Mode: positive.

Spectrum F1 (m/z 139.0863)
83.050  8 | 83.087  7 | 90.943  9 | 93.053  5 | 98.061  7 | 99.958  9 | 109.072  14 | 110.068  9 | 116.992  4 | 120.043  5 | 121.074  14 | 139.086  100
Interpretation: Composition C7H11N2O+; not identified further. This scan alone may not settle the call. RT = 240 s

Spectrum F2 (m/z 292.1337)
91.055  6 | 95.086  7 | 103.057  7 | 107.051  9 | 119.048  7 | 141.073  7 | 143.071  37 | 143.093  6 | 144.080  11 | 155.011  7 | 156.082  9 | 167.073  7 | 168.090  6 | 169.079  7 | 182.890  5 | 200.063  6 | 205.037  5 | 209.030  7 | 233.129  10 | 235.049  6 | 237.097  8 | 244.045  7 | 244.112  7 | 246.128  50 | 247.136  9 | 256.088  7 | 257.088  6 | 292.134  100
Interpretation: Best ion formula, uncertain: C19H18NO2+. RT = 250 s.
Chance of each structure for C19H17NO2 [M+H]+: 0.05 2-(naphthalen-1-ylamino)-3-phenylpropanoic acid, O=C(O)C(Cc1ccccc1)Nc1cccc2ccccc12; 0.05 2-(naphthalen-2-ylamino)-3-phenylpropanoic acid, O=C(O)C(Cc1ccccc1)Nc1ccc2ccccc2c1; 0.90 something else
Fragment ions: 91.055 C7H7+; 95.086 C7H11+; 107.051 C7H7O+; 119.048 C8H7O+; 144.080 C10H10N+; 156.082 C11H10N+; 244.112 C18H14N+ loss of CH4O2; 246.128 C18H16N+ loss of CH2O2; 292.134 C19H18NO2+ precursor

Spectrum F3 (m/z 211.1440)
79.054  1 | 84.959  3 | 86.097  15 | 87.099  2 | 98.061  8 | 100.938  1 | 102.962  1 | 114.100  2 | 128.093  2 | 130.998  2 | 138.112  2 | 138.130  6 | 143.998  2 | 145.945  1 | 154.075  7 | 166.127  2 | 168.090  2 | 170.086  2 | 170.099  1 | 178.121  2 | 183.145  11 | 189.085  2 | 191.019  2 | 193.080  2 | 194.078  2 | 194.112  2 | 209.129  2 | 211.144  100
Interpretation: Best ion formula, uncertain: C11H19N2O2+. RT = 260 s

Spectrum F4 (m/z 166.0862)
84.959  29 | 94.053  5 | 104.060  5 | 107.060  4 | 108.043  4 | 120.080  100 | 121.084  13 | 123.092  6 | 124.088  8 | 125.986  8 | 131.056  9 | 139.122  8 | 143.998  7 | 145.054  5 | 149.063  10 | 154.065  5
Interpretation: C9H12NO2+; most likely C9H11NO2 as [M+H]+. No structure assigned. This scan alone may not settle the call. RT = 267 s.
Chance of each structure for C9H11NO2 [M+H]+: 0.26 Phenylalanine, NC(Cc1ccccc1)C(=O)O; 0.74 something else
Fragment ions: 120.080 C8H10N+ loss of CH2O2

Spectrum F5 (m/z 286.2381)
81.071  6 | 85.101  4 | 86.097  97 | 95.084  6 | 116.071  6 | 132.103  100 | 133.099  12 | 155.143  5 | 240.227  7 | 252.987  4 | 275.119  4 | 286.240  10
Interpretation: [M+H]+ of C16H31NO3; a weak lead is 2-(decanoylamino)hexanoic acid, CCCCCCCCCC(=O)NC(CCCC)C(=O)O or something close to it. Likely class: Carboxylic acids and derivatives. RT = 273 s.
Chance of each structure for C16H31NO3 [M+H]+: 0.30 Leu-C10:0, CCCCCCCCCC(=O)NC(CC(C)C)C(=O)O; 0.04 2-(decanoylamino)hexanoic acid, CCCCCCCCCC(=O)NC(CCCC)C(=O)O; 0.03 2-(decanoylamino)-3-methylpentanoic acid, CCCCCCCCCC(=O)NC(C(=O)O)C(C)CC (in silico); 0.63 something else
Fragment ions: 81.071 C6H9+; 85.101 C6H13+; 86.097 C5H12N+; 116.071 C5H10NO2+; 132.103 C6H14NO2+; 155.143 C10H19O+; 286.240 C16H32NO3+ precursor

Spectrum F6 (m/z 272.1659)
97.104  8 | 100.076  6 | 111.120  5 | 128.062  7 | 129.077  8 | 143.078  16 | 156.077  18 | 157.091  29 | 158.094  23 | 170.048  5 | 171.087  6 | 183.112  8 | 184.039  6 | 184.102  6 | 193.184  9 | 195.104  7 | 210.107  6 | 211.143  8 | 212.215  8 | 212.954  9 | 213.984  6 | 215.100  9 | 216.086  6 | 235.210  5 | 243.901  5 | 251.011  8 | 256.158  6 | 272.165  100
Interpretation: Composition C17H22NO2+; not identified further. This scan alone may not settle the call. RT = 274 s

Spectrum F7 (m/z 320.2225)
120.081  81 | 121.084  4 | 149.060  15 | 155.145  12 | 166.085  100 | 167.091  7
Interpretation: Likely Phe-C10:0, CCCCCCCCCC(=O)NC(Cc1ccccc1)C(=O)O or a close isomer (C19H29NO3, [M+H]+). Likely class: Carboxylic acids and derivatives. This scan alone may not settle the call. RT = 277 s.
Chance of each structure for C19H29NO3 [M+H]+: 0.30 Phe-C10:0, CCCCCCCCCC(=O)NC(Cc1ccccc1)C(=O)O; 0.05 2-(3,7-dimethyloctanoylamino)-3-phenylpropanoic acid, CC(C)CCCC(C)CC(=O)NC(Cc1ccccc1)C(=O)O; 0.65 something else
Fragment ions: 120.081 C8H10N+; 149.060 C9H9O2+; 166.085 C9H12NO2+

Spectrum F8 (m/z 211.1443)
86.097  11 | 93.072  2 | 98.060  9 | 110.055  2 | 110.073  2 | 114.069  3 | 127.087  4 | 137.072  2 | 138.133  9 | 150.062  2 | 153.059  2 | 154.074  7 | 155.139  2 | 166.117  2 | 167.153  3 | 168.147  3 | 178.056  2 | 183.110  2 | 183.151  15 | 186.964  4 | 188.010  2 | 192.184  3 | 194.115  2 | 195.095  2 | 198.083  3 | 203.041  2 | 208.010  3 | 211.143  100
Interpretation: Best ion formula, uncertain: C11H19N2O2+. RT = 308 s

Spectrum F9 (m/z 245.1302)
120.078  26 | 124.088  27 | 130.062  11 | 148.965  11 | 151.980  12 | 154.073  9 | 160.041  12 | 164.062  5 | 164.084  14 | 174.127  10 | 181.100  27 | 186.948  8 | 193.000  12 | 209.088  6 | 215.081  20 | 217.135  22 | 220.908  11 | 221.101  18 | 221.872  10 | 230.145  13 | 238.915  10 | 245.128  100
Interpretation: Best ion formula, uncertain: C14H17N2O2+. This scan alone may not settle the call. RT = 318 s

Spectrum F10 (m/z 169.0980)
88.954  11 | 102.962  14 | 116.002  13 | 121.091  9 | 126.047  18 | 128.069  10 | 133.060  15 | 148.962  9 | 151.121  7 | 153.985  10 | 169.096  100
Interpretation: Best ion formula, uncertain: C8H13N2O2+. This scan alone may not settle the call. RT = 319 s

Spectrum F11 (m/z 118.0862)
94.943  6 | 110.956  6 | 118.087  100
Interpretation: Best ion formula, uncertain: C5H12NO2+. This scan alone may not settle the call. RT = 330 s

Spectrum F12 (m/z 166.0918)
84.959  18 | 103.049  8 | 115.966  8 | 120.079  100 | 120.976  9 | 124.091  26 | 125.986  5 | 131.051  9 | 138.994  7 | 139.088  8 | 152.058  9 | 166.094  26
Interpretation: No confident formula. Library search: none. RT = 342 s

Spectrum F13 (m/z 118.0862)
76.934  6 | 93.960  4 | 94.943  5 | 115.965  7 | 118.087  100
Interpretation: Best ion formula, uncertain: C5H12NO2+. RT = 361 s

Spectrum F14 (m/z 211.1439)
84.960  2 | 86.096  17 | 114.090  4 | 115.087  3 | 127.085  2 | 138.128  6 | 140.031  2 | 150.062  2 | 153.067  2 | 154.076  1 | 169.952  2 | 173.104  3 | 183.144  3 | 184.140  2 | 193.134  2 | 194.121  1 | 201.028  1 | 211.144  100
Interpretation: [M+H]+ of C11H18N2O2; a weak lead is Cyclo(proline-leucine), CC(C)CC1NC(=O)C2CCCN2C1=O or something close to it. Likely class: Carboxylic acids and derivatives. RT = 387 s.
Chance of each structure for C11H18N2O2 [M+H]+: 0.43 Cyclo(proline-leucine), CC(C)CC1NC(=O)C2CCCN2C1=O; 0.19 CCCCC1NC(=O)C2CCCN2C1=O; 0.38 something else
Fragment ions: 86.096 C5H12N+; 114.090 C6H12NO+ loss of C5H7NO; 115.087 C5H11N2O+ loss of C6H8O; 138.128 C9H16N+ loss of C2H3NO2; 153.067 C7H9N2O2+ loss of C4H10; 193.134 C11H17N2O+ loss of H2O; 211.144 C11H19N2O2+ precursor

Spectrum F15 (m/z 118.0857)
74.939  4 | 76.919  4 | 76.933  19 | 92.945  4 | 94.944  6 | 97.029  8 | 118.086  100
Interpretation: Best ion formula, uncertain: C5H12NO2+. RT = 394 s

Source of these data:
Organism listed for the study: Escherichia coli
Mass spectrometer: maXis 4G
Material: culture supernatant
Extract: solid-phase extraction, methanol eluate
Medium: tryptic soy broth
Dataset: AMG Bloom Attack
MassIVE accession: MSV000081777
